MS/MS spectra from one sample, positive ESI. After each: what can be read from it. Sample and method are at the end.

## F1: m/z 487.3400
>50%: 162.1128. 20-50%: 81.0700 [C6H9+] 95.0856 [C7H11+] 107.0858 [C8H11+] 109.1013 [C8H13+] 119.0854 [C9H11+] 121.1009 [C9H13+] 147.1169 [C11H15+] 159.1169 [C12H15+] 173.1326 [C13H17+].
What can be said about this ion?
Best ion formula, uncertain: C30H47O5+. Likely class: Prenol lipids. Eluted at 288 s.

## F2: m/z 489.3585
>50%: 191.1795 [C14H23+]. 20-50%: 95.0856 [C7H11+] 109.1012 [C8H13+] 121.1010 [C9H13+] 135.1168 [C10H15+] 159.1169 [C12H15+] 161.1322 [C12H17+] 187.1490 [C14H19+] 203.1798 [C15H23+] 205.1220 [C13H17O2+].
Which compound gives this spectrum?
C30H49O5+; most likely C30H48O5 as [M+H]+. No structure assigned. Likely class: Prenol lipids. Eluted at 281 s.

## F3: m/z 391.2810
>50%: 126.0221 149.0235 [C8H5O3+]. 20-50%: 85.0286 [C4H5O2+] 95.0857 [C7H11+]. 5-20%: 57.0704 [C4H9+] 71.0859 [C5H11+] 81.0701 [C6H9+] 83.0857 [C6H11+] 109.1014 [C8H13+] 355.2624 [C24H35O2+].
Identity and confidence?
Tentatively 12-Ketolithocholic acid, CC(CCC(=O)O)C1CCC2C3CCC4CC(O)CCC4(C)C3CC(=O)C12C or a related isomer (C24H38O4, [M+H]+). A better scan would help confirm this. Eluted at 293 s.
Candidates for C24H38O4 [M+H]+, with the chance of each: 12-Ketolithocholic acid, CC(CCC(=O)O)C1CCC2C3CCC4CC(O)CCC4(C)C3CC(=O)C12C (0.30) | 7beta-Hydroxy-12-oxo-5beta-cholan-24-oic Acid, CC(CCC(=O)O)C1CCC2C3C(O)CC4CCCCC4(C)C3CC(=O)C12C (0.05) | something else (0.65)

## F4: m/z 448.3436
>50%: 413.3046 [C27H41O3+]. 20-50%: 81.0702 [C6H9+] 95.0854 [C7H11+] 109.1013 [C8H13+] 121.1013 [C9H13+] 149.1328 [C11H17+] 159.1171 [C12H15+] 161.1326 [C12H17+] 255.2103 [C19H27+] 414.3087.
Which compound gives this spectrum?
Best ion formula, uncertain: C27H46NO4+. Eluted at 281 s.

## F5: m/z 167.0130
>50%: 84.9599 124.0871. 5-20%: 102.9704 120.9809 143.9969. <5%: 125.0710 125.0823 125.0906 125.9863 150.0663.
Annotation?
Likely calcium adduct ion: CaC5H7N2O2+. Eluted at 296 s.

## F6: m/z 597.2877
>50%: 126.0220 [C2H8NO3S+] 464.2826 [C22H42NO9+]. 20-50%: 208.0642 [C7H14NO4S+] 462.2671 465.2882. 5-20%: 81.0702 [C6H9+] 95.0856 [C7H11+] 337.2530 339.2689 [C24H35O+] 463.2711.
Annotation?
Tentatively Taurochenodeoxycholic acid 3-sulfate, CC(CCC(=O)NCCS(=O)(=O)O)C1CCC2C3C(O)CC4CC(OS(=O)(=O)O)CCC4(C)C3CCC12C or a related isomer (C26H45NO9S2, [M+NH4]+). Eluted at 288 s.
Candidates for C26H45NO9S2 [M+NH4]+, with the chance of each: Taurochenodeoxycholic acid 3-sulfate, CC(CCC(=O)NCCS(=O)(=O)O)C1CCC2C3C(O)CC4CC(OS(=O)(=O)O)CCC4(C)C3CCC12C (0.17) | Taurochenodeoxycholic acid 7-sulfate, CC(CCC(=O)NCCS(=O)(=O)O)C1CCC2C3C(OS(=O)(=O)O)CC4CC(O)CCC4(C)C3CCC12C (0.04) | something else (0.79)

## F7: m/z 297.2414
>50%: 67.0547 [C5H7+] 81.0701 [C6H9+] 95.0856 [C7H11+] 232.9284 279.2315 [C18H31O2+]. 20-50%: 69.0703 [C5H9+] 83.0858 [C6H11+] 93.0700 [C7H9+] 109.1012 [C8H13+] 121.1016 [C9H13+].
Best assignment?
Composition C18H33O3+; not identified further. A better scan would help confirm this. Eluted at 295 s.

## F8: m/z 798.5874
>50%: 309.2571 [C23H33+] 373.2740 [C24H37O3+] 391.2845 [C24H39O4+]. 20-50%: 355.2634 [C24H35O2+] 392.2879. 5-20%: 145.1013 [C11H13+] 310.2606 337.2525 [C24H33O+] 356.2663 374.2771.
What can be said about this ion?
Likely 12-Ketolithocholic acid, CC(CCC(=O)O)C1CCC2C3CCC4CC(O)CCC4(C)C3CC(=O)C12C or a close isomer (C24H38O4, [2M+NH4]+). Likely class: Steroids and steroid derivatives. This ion alone may not settle the call. Eluted at 286 s.

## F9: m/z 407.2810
>50%: 126.0221. 20-50%: 81.0701 [C6H9+] 95.0857 [C7H11+] 353.2478 [C24H33O2+] 371.2589 [C24H35O3+]. 5-20%: 109.1013 [C8H13+] 121.1012 [C9H13+] 133.1010 [C10H13+] 354.2514 390.2683.
Best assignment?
C24H39O5+; most likely C24H38O5 as [M+H]+. No structure assigned. Likely class: Steroids and steroid derivatives. Eluted at 296 s.

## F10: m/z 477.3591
>50%: 165.0912 [C10H13O2+]. 20-50%: 205.1226 [C13H17O2+]. 5-20%: 69.0701 [C5H9+] 81.0700 [C6H9+] 95.0857 [C7H11+] 107.0857 [C8H11+] 109.1014 [C8H13+] 123.1167 [C9H15+] 135.1169 [C10H15+] 166.0946.
What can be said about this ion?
C29H49O5+; most likely C29H48O5 as [M+H]+. No structure assigned. Likely class: Prenol lipids. Eluted at 295 s.

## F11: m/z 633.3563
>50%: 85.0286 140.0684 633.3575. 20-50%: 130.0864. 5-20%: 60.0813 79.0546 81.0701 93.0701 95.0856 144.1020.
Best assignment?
By mass alone: 95.0856 C7H11+, 93.0701 C7H9+, 85.0286 C4H5O2+, 81.0701 C6H9+, 79.0546 C6H7+, 60.0813 C3H10N+. Commonly read as 85.0286 (the acylcarnitine marker), though other structures fit. Eluted at 293 s.

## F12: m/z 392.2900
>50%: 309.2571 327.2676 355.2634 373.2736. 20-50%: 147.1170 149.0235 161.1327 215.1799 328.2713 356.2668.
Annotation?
Likely 12-Ketolithocholic acid, CC(CCC(=O)O)C1CCC2C3CCC4CC(O)CCC4(C)C3CC(=O)C12C or a close isomer (C24H38O4, [M+H]+). Likely class: Steroids and steroid derivatives. The selected precursor is its M+1 isotope peak. Eluted at 289 s.

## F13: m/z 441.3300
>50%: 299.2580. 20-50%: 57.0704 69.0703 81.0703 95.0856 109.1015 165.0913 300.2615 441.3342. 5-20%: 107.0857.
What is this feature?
Ranked ion formulas (unconfirmed): C24H45N2O5+ (90% of fragment height). By mass alone: 109.1015 C8H13+, 107.0857 C8H11+, 95.0856 C7H11+, 81.0703 C6H9+, 69.0703 C5H9+, 57.0704 C4H9+. Eluted at 294 s.

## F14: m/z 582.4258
>50%: 84.0810 [C5H10N+] 86.0966 [C5H12N+] 227.1758 [C12H23N2O2+]. 20-50%: 146.0601 [C9H8NO+] 192.0657 [C10H10NO3+] 197.1649 [C11H21N2O+] 199.1811 [C11H23N2O+] 225.1596 [C12H21N2O2+] 338.2435 [C18H32N3O3+] 451.3272 [C24H43N4O4+].
Identity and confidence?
Best ion formula, uncertain: C30H56N5O6+. Likely class: Carboxylic acids and derivatives. Eluted at 291 s.

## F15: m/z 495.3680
>50%: 165.0912 [C10H13O2+]. 20-50%: 81.0702 [C6H9+] 126.0220 155.0105. 5-20%: 95.0856 [C7H11+] 109.1013 [C8H13+] 123.1169 [C9H15+] 149.1325 [C11H17+] 166.0945 205.1225 [C13H17O2+].
What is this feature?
C29H51O6+; most likely C29H50O6 as [M+H]+. No structure assigned. Eluted at 283 s.

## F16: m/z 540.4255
>50%: 165.0912 [C10H13O2+]. 20-50%: 205.1227 [C13H17O2+]. 5-20%: 81.0702 [C6H9+] 95.0855 [C7H11+] 109.1013 [C8H13+] 121.1010 [C9H13+] 126.0222 145.0856 [C7H13O3+] 166.0948 441.3349 [C29H45O3+].
What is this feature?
C31H58NO6+; most likely C31H54O6 as [M+NH4]+. No structure assigned. A better scan would help confirm this. Eluted at 295 s.

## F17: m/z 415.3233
>50%: 119.0856 [C9H11+] 357.2793 [C24H37O2+]. 20-50%: 81.0702 [C6H9+] 95.0857 [C7H11+] 109.1013 [C8H13+] 121.1016 [C9H13+] 135.1170 [C10H15+] 147.1171 [C11H15+] 397.3112 [C27H41O2+]. 5-20%: 161.1325 [C12H17+].
What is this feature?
Best ion formula, uncertain: C27H43O3+. A better scan would help confirm this. Eluted at 297 s.

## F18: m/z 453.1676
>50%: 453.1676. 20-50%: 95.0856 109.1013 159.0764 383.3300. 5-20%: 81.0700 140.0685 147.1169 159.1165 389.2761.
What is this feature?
By mass alone: 147.1169 C11H15+, 109.1013 C8H13+, 95.0856 C7H11+, 81.0700 C6H9+. Eluted at 293 s.

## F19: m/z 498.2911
>50%: 165.0912 [C10H13O2+]. 20-50%: 126.0220 [C2H8NO3S+]. 5-20%: 95.0855 [C7H11+] 109.1013 [C8H13+] 123.1170 [C9H15+] 166.0948 319.2421 [C24H31+] 337.2529 [C24H33O+] 346.2048 [C17H32NO4S+] 462.2655 [C26H40NO4S+].
What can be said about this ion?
C26H44NO6S+; most likely C26H43NO6S as [M+H]+. No structure assigned. Eluted at 292 s.
Candidates for C26H43NO6S [M+H]+, with the chance of each: Cc1c(C)c2c(c(C)c1O)CCC(C)(CCCC(C)CCCC(C)C(=O)NCCS(=O)(=O)O)O2 (in silico) (0.15) | something else (0.85)

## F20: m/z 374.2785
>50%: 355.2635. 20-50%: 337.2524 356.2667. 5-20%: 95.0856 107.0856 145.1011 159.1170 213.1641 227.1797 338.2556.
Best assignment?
By mass alone: 159.1170 C12H15+, 145.1011 C11H13+, 107.0856 C8H11+, 95.0856 C7H11+. Eluted at 290 s.

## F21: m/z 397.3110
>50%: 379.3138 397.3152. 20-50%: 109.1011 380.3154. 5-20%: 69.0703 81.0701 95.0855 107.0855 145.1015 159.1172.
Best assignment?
By mass alone: 159.1172 C12H15+, 145.1015 C11H13+, 109.1011 C8H13+, 107.0855 C8H11+, 95.0855 C7H11+, 81.0701 C6H9+, 69.0703 C5H9+. Eluted at 293 s.

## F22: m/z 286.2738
>50%: 268.2634 [C17H34NO+]. 20-50%: 269.2666. 5-20%: 56.0500 [C3H6N+] 67.0547 [C5H7+] 69.0703 [C5H9+] 81.0701 [C6H9+] 83.0858 [C6H11+] 95.0856 [C7H11+] 238.2530 [C16H32N+] 250.2531 [C17H32N+].
Identity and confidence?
C17H36NO2+; most likely C17H35NO2 as [M+H]+. No structure assigned. Likely class: Organooxygen compounds. Eluted at 290 s.

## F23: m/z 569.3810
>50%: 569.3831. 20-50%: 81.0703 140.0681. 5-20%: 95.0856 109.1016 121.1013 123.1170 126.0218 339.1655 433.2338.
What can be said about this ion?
By mass alone: 123.1170 C9H15+, 121.1013 C9H13+, 109.1016 C8H13+, 95.0856 C7H11+, 81.0703 C6H9+. Eluted at 290 s.

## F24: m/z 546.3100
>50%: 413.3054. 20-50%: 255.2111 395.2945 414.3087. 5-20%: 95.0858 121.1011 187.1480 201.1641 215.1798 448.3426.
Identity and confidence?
By mass alone: 121.1011 C9H13+, 95.0858 C7H11+. Eluted at 280 s.

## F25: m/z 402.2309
>50%: 126.0220 [C2H8NO3S+] 277.2159 [C18H29O2+]. 20-50%: 81.0703 [C6H9+] 95.0854 [C7H11+] 121.1014 [C9H13+] 135.1172 [C10H15+] 175.1487 [C13H19+] 367.3010. 5-20%: 93.0701 [C7H9+] 402.2330 [C20H36NO5S+ precursor].
What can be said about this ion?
Tentatively the lipid FA 18:3;O amide of taurine (C20H35NO5S, [M+H]+). Eluted at 281 s.

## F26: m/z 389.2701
>50%: 325.2524 [C23H33O+]. 20-50%: 215.1798 [C16H23+] 326.2557 353.2479 [C24H33O2+] 371.2578 [C24H35O3+]. 5-20%: 109.1014 [C8H13+] 147.1171 [C11H15+] 335.2370 [C24H31O+] 354.2509 372.2615.
Annotation?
Tentatively 3,12-Diketocholanic acid, CC(CCC(=O)O)C1CCC2C3CCC4CC(=O)CCC4(C)C3CC(=O)C12C or a related isomer (C24H36O4, [M+H]+). Likely class: Steroids and steroid derivatives. Eluted at 282 s.
Candidates for C24H36O4 [M+H]+, with the chance of each: 3,12-Diketocholanic acid, CC(CCC(=O)O)C1CCC2C3CCC4CC(=O)CCC4(C)C3CC(=O)C12C (0.40) | 7,12-Dioxo-5beta-cholan-24-oic acid, CC(CCC(=O)O)C1CCC2C3C(=O)CC4CCCCC4(C)C3CC(=O)C12C (0.04) | something else (0.56)

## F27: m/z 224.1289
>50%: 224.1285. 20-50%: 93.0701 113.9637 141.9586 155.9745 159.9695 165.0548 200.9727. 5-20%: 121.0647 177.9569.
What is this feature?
Best ion formula, uncertain: C12H18NO3+. Eluted at 284 s.

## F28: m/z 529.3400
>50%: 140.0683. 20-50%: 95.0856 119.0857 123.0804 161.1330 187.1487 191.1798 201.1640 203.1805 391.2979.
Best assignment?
By mass alone: 161.1330 C12H17+, 119.0857 C9H11+, 95.0856 C7H11+. Eluted at 287 s.

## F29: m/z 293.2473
>50%: 67.0547 [C5H7+] 81.0701 [C6H9+] 95.0856 [C7H11+] 109.1013 [C8H13+]. 20-50%: 123.1169 [C9H15+]. 5-20%: 69.0702 [C5H9+] 107.0855 [C8H11+] 135.1170 [C10H15+] 173.1322 293.2470 [C19H33O2+ precursor].
Best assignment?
Tentatively the lipid FA 18:3 methyl ester (C19H32O2, [M+H]+). Eluted at 290 s.

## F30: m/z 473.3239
>50%: 95.0856 [C7H11+] 109.1012 [C8H13+] 133.1014 [C10H13+] 159.1167 [C12H15+] 437.3041 [C29H41O3+] 473.3273 [C29H45O5+ precursor]. 20-50%: 107.0855 [C8H11+] 119.0858 [C9H11+] 121.1012 [C9H13+] 455.3137 [C29H43O4+].
Which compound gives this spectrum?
C29H45O5+; most likely C29H44O5 as [M+H]+. No structure assigned. A better scan would help confirm this. Eluted at 285 s.

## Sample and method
Species: Mus musculus
Mass spectrometer: Q Exactive
Preparation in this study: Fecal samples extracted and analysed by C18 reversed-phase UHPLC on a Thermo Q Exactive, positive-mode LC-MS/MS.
Treatment: sleep disruption
Time: day 4 of sleep disruption
Material: feces
Medium: high-fat diet
Latitude and longitude as deposited: 42.06 N, 87.67 W
Method: C18 RP UHPLC, Q Exactive, positive mode
Strain: C57BL/6N
Project: ONR MouseStudy
Tags: Sleep Disruption
Repository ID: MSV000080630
